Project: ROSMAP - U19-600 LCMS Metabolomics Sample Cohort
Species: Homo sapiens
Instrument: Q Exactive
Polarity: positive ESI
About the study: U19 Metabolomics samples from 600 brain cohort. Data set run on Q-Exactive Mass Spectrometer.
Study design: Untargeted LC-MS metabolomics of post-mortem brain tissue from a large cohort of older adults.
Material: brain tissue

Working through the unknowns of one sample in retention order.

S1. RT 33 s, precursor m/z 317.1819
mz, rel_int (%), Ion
70.066, 13, C4H8N+
72.081, 23, C4H10N+
86.097, 100, C5H12N+
142.027, 11, C6H6O4+•
143.118, 15, C7H15N2O+
148.061, 7, C5H10NO4+
157.050, 17, C7H9O4+
173.079, 45, 
185.165, 23, C10H21N2O+
197.129, 20, C10H17N2O2+
204.098, 9, C7H14N3O4+
213.160, 9, C11H21N2O2+
220.019, 11, 
240.120, 18, 
-> Ion C13H25N4O5+, likely [M+H]+ of C13H24N4O5; structure open.

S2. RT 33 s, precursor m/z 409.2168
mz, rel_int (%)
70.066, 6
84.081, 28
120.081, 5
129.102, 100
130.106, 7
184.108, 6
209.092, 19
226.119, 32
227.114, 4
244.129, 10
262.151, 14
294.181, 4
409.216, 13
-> Small ions: 129.102 C6H13N2O+, 84.081 C5H10N+. Commonly read as 84.081 (lysine or pipecolate immonium), though other structures fit. No formula scored well. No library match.

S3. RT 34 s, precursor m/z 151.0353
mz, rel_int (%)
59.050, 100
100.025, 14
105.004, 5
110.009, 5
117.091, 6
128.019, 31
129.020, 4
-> Probably not a sample metabolite as such: magnesium adduct ion, MgC5H7N2O2+. This scan alone may not settle the call.
